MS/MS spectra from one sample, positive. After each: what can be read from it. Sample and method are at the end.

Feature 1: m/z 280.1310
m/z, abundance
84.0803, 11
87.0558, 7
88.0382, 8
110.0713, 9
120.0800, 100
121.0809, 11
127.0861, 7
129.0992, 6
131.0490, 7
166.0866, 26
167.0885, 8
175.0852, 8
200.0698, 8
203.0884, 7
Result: Ion C13H18N3O4+, likely [M+H]+ of C13H17N3O4; structure open. A better scan would help confirm this. (p = 0.80). Observed at 125 s.
Structure candidates for C13H17N3O4 [M+H]+, most likely first: Gly-Gly-Phe, NCC(=O)NCC(=O)NC(Cc1ccccc1)C(=O)O (13%); NNC(=O)CCC(=O)NC(Cc1ccccc1)C(=O)O (in silico) (3%); other (84%)
Assigned peaks: 84.0803 = C5H10N+; 87.0558 = C3H7N2O+; 110.0713 = C5H8N3+; 127.0861 = C6H11N2O+; 131.0490 = C9H7O+; 166.0866 = C9H12NO2+; 200.0698 = C12H10NO2+

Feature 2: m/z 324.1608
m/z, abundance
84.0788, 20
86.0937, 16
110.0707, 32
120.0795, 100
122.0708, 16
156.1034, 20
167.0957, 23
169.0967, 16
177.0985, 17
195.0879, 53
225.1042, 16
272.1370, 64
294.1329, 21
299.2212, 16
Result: Ion formula probably C20H22NO3+. A better scan would help confirm this. Some main peaks are unassigned, so the spectrum may be mixed. Observed at 126 s.

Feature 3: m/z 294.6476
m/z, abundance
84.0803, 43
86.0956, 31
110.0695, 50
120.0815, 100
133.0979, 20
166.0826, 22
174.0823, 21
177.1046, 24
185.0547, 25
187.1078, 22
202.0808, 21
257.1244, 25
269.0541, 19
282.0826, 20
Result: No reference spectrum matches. No confident formula. By mass alone: 86.0956 C5H12N+, 84.0803 C5H10N+. Possible markers: 86.0956 (leucine or isoleucine immonium), 84.0803 (lysine or pipecolate immonium). Observed at 130 s.

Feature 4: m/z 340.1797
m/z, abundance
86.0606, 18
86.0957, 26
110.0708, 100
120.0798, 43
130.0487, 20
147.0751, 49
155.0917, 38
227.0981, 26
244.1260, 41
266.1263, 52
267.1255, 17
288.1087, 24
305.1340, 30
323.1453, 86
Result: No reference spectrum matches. No confident formula. By mass alone: 110.0708 C5H8N3+, 86.0957 C5H12N+, 86.0606 C4H8NO+. Possible markers: 110.0708 (histidine immonium), 86.0957 (leucine or isoleucine immonium). Observed at 131 s.

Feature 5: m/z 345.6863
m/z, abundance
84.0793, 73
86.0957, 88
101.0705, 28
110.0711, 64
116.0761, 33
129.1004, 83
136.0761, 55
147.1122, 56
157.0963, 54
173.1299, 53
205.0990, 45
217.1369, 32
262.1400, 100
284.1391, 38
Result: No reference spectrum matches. No confident formula. By mass alone: 136.0761 C8H10NO+, 101.0705 C4H9N2O+, 86.0957 C5H12N+. Possible markers: 136.0761 (tyrosine immonium), 86.0957 (leucine or isoleucine immonium). Observed at 132 s.

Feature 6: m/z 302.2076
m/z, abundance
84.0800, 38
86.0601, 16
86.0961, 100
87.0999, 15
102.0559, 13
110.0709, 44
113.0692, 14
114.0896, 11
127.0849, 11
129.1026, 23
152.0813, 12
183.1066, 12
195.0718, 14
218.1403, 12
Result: Ion formula probably C14H28N3O4+. (p = 0.53). Observed at 132 s.
Structure candidates for C14H27N3O4 [M+H]+, most likely first: CC(=O)NC(CC(C)C)C(=O)NC(CCCCN)C(=O)O (5%); CC(C)CC(N)C(=O)NCC(=O)NC(CC(C)C)C(=O)O (5%); Ile-Gly-Ile, CCC(C)C(N)C(=O)NCC(=O)NC(C(=O)O)C(C)CC (4%); other (86%)
Assigned peaks: 84.0800 = C5H10N+; 86.0601 = C4H8NO+; 86.0961 = C5H12N+; 102.0559 = C4H8NO2+; 110.0709 = C5H8N3+; 129.1026 = C6H13N2O+; 152.0813 = C7H10N3O+; 218.1403 = C13H18N2O+•

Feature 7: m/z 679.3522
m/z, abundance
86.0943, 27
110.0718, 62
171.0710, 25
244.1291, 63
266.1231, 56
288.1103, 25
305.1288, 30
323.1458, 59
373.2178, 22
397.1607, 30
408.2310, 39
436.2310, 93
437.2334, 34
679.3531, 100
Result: Ion formula probably C29H47N10O9+. (p = 0.58). Observed at 132 s.
Structure candidates for C29H46N10O9 [M+H]+, most likely first: CC(C)CC(NC(=O)CNC(=O)C(CCC(N)=O)NC(=O)C(N)Cc1cnc[nH]1)C(=O)N1CCCC1C(=O)NC(CCC(N)=O)C(=O)O (22%); other (78%)
Assigned peaks: 110.0718 = C5H8N3+; 408.2310 = C13H30N9O6+; 679.3531 = precursor

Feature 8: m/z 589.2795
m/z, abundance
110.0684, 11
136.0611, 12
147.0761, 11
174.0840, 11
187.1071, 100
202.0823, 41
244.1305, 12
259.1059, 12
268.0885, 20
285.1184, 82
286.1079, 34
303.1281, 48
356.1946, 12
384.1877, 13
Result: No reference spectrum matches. No confident formula. By mass alone: 147.0761 C5H11N2O3+. Observed at 133 s.

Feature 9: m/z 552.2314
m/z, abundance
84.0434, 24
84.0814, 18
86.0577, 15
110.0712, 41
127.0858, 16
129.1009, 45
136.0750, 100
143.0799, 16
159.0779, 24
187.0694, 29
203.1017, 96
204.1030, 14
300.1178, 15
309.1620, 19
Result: Ion C24H34N5O10+, likely [M+H]+ of C24H33N5O10; structure open. Class: Polypeptides. A better scan would help confirm this. (p = 0.83). Observed at 133 s.
Structure candidates for C24H33N5O10 [M+H]+, most likely first: CC(NC(=O)C(N)CC(=O)O)C(=O)NC(Cc1ccc(O)cc1)C(=O)N1CCCC1C(=O)NC(CO)C(=O)O (44%); other (56%)
Assigned peaks: 84.0814 = C5H10N+; 110.0712 = C5H8N3+; 127.0858 = C6H11N2O+; 136.0750 = C8H10NO+; 187.0694 = C5H9N5O3+•; 203.1017 = C8H15N2O4+; 300.1178 = C12H18N3O6+

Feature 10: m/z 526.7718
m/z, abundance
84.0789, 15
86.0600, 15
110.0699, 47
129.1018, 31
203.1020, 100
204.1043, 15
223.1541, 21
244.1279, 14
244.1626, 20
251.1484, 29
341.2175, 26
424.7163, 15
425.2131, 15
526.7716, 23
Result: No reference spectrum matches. No confident formula. By mass alone: 86.0600 C4H8NO+. Observed at 134 s.

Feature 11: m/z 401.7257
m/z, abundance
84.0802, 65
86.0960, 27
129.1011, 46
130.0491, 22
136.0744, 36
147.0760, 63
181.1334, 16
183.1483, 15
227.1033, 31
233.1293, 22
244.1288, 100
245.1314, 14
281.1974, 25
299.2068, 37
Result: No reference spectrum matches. No confident formula. By mass alone: 147.0760 C5H11N2O3+, 130.0491 C5H8NO3+, 86.0960 C5H12N+, 84.0802 C5H10N+. Possible markers: 86.0960 (leucine or isoleucine immonium), 84.0802 (lysine or pipecolate immonium). Observed at 139 s.

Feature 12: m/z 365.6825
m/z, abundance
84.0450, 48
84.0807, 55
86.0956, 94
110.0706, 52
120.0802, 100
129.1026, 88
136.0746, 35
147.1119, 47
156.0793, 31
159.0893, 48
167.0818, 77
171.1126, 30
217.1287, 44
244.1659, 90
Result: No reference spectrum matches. No confident formula. By mass alone: 147.1119 C6H15N2O2+, 129.1026 C6H13N2O+, 110.0706 C5H8N3+, 86.0956 C5H12N+, 84.0807 C5H10N+, 84.0450 C4H6NO+. Possible markers: 110.0706 (histidine immonium), 86.0956 (leucine or isoleucine immonium), 84.0807 (lysine or pipecolate immonium). Observed at 146 s.

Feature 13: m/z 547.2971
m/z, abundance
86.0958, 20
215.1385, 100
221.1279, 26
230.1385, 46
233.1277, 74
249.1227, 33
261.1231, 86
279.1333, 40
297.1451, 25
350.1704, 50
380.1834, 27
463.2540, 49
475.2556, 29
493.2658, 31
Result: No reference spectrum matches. No confident formula. Mass differences fit 3 H2O to 493.2658. By mass alone: 86.0958 C5H12N+. Possible markers: 86.0958 (leucine or isoleucine immonium). Observed at 147 s.

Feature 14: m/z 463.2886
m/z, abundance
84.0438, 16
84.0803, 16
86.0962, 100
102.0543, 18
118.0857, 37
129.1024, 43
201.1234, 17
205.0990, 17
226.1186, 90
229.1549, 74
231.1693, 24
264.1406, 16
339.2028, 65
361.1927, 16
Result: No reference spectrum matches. No confident formula. By mass alone: 129.1024 C6H13N2O+, 118.0857 C5H12NO2+, 102.0543 C4H8NO2+, 86.0962 C5H12N+, 84.0803 C5H10N+, 84.0438 C4H6NO+. Possible markers: 86.0962 (leucine or isoleucine immonium), 84.0803 (lysine or pipecolate immonium), 84.0438 (glutamate or glutamine fragment). Observed at 157 s.

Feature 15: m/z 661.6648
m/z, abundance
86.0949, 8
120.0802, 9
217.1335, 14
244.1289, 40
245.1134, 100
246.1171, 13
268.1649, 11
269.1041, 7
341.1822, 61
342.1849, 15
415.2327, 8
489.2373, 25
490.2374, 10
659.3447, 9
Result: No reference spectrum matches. No confident formula. Observed at 158 s.

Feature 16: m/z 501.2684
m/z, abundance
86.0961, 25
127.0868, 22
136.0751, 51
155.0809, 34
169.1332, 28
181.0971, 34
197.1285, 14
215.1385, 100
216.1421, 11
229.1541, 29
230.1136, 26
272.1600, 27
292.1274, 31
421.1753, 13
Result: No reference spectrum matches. No confident formula. By mass alone: 127.0868 C6H11N2O+, 86.0961 C5H12N+. Possible markers: 86.0961 (leucine or isoleucine immonium). Observed at 161 s.

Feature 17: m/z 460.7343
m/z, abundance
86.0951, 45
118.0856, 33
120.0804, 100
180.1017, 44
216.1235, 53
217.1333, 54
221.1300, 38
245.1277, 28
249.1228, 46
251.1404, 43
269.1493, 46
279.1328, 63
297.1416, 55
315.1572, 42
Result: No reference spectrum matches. No confident formula. By mass alone: 118.0856 C5H12NO2+. Observed at 164 s.

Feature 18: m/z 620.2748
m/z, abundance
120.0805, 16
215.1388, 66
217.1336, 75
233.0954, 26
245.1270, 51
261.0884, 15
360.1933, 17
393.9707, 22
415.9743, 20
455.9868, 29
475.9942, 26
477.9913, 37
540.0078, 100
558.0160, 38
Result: Ion C29H42N5O8S+, likely [M+H]+ of C29H41N5O8S; structure open. Class: Polypeptides. (p = 0.95). Observed at 166 s.
Structure candidates for C29H41N5O8S [M+H]+, most likely first: CSCCC(NC(=O)C(N)CCC(=O)O)C(=O)N1CCCC1C(=O)NC(Cc1ccccc1)C(=O)N1CCCC1C(=O)O (in silico) (12%); CSCCC(N)C(=O)NC(CCC(=O)O)C(=O)N1CCCC1C(=O)NC(Cc1ccccc1)C(=O)N1CCCC1C(=O)O (in silico) (3%); other (85%)
Assigned peaks: 215.1388 = C10H19N2O3+; 217.1336 = C13H17N2O+

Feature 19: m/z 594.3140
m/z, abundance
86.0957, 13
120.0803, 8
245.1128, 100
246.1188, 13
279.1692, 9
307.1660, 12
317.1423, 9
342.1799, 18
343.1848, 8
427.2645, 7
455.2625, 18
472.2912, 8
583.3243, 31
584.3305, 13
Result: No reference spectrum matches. No confident formula. By mass alone: 86.0957 C5H12N+. Observed at 170 s.

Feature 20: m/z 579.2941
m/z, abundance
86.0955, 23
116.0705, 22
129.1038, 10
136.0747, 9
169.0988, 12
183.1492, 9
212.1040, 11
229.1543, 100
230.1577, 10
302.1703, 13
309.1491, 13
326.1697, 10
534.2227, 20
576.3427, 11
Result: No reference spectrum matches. No confident formula. By mass alone: 116.0705 C5H10NO2+, 86.0955 C5H12N+. Possible markers: 86.0955 (leucine or isoleucine immonium). Observed at 172 s.

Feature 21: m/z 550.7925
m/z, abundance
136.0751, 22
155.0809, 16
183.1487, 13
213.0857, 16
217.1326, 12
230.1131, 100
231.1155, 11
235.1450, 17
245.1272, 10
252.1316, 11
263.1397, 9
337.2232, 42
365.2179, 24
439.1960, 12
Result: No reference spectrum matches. No confident formula. Observed at 173 s.

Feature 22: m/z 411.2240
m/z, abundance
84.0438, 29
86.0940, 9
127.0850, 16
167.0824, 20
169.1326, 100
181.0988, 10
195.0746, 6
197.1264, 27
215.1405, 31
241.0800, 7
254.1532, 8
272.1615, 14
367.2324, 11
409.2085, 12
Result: Ion formula probably C19H31N4O6+. A better scan would help confirm this. (p = 0.78). Observed at 177 s.
Assigned peaks: 84.0438 = C4H6NO+; 167.0824 = C8H11N2O2+; 169.1326 = C9H17N2O+; 215.1405 = C13H17N3+•; 254.1532 = C17H20NO+; 367.2324 = C18H31N4O4+

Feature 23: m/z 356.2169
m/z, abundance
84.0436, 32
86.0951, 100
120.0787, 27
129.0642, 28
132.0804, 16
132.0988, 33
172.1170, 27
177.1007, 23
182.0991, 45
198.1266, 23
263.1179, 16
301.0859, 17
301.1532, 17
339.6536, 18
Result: Ion formula probably C17H30N3O5+. A better scan would help confirm this. Observed at 178 s.

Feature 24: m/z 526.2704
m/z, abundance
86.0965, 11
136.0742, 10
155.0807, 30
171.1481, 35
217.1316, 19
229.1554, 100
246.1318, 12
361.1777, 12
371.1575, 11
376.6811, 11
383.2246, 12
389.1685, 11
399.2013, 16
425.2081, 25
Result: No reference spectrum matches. No confident formula. By mass alone: 86.0965 C5H12N+. Observed at 179 s.

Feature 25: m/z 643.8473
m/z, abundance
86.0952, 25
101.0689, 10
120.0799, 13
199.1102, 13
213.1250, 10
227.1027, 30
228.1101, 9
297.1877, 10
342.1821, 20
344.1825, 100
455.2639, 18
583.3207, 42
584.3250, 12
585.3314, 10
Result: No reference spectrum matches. No confident formula. Observed at 180 s.

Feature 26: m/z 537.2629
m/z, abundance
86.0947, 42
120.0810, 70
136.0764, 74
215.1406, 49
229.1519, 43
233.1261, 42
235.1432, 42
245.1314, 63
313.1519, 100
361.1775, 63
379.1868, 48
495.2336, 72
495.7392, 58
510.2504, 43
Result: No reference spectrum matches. No confident formula. Mass differences fit HCN to 510.2504. By mass alone: 136.0764 C8H10NO+. Possible markers: 136.0764 (tyrosine immonium). Observed at 180 s.

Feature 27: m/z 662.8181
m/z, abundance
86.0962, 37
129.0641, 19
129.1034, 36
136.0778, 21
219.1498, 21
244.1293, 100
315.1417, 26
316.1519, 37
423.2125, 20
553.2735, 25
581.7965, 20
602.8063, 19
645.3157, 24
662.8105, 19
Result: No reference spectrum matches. No confident formula. By mass alone: 86.0962 C5H12N+. Possible markers: 86.0962 (leucine or isoleucine immonium). Observed at 183 s.

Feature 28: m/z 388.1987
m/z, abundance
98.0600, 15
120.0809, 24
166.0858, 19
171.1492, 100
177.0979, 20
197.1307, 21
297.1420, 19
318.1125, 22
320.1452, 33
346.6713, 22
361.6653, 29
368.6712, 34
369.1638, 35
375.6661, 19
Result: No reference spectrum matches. No confident formula. Observed at 187 s.

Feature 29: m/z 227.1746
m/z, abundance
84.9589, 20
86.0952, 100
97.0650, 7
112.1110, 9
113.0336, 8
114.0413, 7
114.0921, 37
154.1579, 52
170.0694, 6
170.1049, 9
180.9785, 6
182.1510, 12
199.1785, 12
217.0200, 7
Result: Ion formula C12H23N2O2+; adduct and structure open. A better scan would help confirm this. Observed at 192 s.

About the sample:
Organism: Propionibacterium humerusii
Instrument: maXis
Material: bacterial culture
Extract: methanol
Strain: Propionibacterium acnes HL044PA1
Time: 72 h anaerobic incubation
Method: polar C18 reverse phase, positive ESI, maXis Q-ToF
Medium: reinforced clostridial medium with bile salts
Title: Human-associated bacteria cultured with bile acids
